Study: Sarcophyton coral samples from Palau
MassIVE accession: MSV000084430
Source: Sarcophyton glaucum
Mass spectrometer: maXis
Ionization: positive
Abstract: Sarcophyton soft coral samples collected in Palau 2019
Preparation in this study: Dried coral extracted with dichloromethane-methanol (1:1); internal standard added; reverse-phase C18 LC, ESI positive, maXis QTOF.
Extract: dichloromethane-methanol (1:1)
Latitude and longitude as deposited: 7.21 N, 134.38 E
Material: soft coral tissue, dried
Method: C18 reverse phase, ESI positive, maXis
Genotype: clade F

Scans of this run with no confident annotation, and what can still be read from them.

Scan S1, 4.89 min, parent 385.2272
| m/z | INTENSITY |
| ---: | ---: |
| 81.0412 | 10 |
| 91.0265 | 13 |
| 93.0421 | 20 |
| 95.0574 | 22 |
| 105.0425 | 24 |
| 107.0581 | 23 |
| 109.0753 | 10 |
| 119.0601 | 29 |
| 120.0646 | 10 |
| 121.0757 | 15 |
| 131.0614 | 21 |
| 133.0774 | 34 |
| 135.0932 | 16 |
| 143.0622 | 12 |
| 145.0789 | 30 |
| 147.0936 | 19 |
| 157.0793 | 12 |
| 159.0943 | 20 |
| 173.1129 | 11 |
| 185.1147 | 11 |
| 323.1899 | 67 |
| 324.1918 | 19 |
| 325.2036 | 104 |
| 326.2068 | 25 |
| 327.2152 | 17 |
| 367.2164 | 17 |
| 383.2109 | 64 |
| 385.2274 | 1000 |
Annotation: Losses from the precursor: H2O to 367.2164. Fragments with one fitting formula: 121.0757 C7H9N2+, 119.0601 C7H7N2+. No confident formula. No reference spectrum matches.

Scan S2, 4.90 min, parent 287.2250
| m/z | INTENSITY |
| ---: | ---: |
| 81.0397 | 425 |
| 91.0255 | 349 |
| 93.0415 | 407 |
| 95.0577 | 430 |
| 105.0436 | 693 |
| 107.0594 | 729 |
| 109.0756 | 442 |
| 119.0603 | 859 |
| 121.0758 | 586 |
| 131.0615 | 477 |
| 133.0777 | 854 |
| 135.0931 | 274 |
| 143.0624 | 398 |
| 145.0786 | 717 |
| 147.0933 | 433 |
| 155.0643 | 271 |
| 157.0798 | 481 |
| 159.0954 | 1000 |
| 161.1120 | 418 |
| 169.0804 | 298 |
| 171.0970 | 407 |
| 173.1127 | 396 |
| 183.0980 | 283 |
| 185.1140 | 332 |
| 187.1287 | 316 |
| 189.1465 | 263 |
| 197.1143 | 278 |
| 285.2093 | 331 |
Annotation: Fragments with one fitting formula: 119.0603 C7H7N2+. No confident formula. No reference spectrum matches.

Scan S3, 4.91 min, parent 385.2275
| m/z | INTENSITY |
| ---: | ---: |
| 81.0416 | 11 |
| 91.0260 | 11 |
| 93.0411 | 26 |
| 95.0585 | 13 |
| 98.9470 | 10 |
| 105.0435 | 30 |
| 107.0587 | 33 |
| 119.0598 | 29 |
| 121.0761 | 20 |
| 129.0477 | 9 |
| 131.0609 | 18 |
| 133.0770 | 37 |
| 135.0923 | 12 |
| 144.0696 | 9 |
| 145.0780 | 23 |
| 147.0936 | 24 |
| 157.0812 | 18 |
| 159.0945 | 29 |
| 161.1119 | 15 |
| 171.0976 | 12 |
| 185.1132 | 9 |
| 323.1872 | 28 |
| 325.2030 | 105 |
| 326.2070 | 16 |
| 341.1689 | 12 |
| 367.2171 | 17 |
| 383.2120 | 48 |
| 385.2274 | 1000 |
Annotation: Losses from the precursor: H2O to 367.2171. Fragments with one fitting formula: 131.0609 C8H7N2+, 121.0761 C7H9N2+, 119.0598 C7H7N2+. No confident formula. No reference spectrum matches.

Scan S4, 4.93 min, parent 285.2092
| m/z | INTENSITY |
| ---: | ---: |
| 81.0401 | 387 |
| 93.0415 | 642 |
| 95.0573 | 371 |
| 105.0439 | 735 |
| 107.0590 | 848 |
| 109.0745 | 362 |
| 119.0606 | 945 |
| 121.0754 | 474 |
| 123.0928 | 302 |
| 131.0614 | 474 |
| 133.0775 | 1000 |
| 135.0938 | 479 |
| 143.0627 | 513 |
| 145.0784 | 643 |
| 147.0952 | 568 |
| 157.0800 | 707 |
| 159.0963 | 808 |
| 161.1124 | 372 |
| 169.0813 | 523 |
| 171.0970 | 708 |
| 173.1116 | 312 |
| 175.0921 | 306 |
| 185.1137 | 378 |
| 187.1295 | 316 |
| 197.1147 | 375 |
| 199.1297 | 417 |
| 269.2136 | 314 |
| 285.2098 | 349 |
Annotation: Fragments with one fitting formula: 119.0606 C7H7N2+. No confident formula. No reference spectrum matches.

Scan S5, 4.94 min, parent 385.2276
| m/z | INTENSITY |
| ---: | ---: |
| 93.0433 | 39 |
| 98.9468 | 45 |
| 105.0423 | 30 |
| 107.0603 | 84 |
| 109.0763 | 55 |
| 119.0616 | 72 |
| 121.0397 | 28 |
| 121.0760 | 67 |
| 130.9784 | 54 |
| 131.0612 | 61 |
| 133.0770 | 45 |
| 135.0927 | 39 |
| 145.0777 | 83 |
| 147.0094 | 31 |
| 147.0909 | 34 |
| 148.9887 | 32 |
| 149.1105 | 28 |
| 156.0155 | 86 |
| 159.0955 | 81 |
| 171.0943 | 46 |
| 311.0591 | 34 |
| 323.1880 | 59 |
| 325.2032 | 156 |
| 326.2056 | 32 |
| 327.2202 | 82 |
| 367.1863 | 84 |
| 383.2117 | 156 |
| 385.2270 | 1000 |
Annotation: Fragments with one fitting formula: 121.0760 C7H9N2+, 109.0763 C6H9N2+, 107.0603 C6H7N2+. No confident formula. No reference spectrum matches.

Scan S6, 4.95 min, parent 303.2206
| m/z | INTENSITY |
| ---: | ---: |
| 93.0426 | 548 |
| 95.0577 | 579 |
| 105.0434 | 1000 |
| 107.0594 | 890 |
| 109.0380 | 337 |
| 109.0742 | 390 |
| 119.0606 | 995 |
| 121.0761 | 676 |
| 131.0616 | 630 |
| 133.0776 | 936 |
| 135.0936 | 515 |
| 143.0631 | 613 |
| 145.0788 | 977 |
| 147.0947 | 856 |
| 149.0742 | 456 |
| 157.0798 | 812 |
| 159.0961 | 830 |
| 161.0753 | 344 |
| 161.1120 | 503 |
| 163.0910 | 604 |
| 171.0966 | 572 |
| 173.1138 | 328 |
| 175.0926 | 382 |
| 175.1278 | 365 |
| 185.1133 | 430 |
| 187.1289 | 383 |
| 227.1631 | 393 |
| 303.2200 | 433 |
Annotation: No confident formula. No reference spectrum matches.

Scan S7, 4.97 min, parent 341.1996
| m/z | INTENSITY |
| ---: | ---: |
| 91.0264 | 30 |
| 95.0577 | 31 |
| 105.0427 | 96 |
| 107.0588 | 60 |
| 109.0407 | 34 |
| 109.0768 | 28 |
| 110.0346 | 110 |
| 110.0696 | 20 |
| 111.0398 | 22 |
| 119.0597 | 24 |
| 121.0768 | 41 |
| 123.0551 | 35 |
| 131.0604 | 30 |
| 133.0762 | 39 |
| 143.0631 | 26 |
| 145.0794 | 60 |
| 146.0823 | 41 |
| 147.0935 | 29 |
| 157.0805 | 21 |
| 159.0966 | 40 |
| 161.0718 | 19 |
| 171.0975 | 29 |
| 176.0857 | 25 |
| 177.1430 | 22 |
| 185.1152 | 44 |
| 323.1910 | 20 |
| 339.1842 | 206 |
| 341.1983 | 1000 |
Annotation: Fragments with one fitting formula: 131.0604 C8H7N2+, 123.0551 C6H7N2O+, 110.0346 C4H4N3O+. No confident formula. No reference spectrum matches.

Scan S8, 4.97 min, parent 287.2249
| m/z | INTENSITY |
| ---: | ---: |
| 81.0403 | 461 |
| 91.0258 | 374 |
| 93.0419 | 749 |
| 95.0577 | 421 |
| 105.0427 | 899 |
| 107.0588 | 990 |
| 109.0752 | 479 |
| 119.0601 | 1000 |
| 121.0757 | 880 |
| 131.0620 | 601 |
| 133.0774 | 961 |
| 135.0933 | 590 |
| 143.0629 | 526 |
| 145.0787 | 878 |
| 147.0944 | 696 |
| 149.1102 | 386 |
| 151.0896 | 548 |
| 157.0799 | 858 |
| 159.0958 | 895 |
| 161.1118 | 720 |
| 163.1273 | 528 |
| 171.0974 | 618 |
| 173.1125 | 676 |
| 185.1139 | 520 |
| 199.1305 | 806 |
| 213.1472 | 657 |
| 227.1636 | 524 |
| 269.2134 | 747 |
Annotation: Losses from the precursor: H2O to 269.2134. No confident formula. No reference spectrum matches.
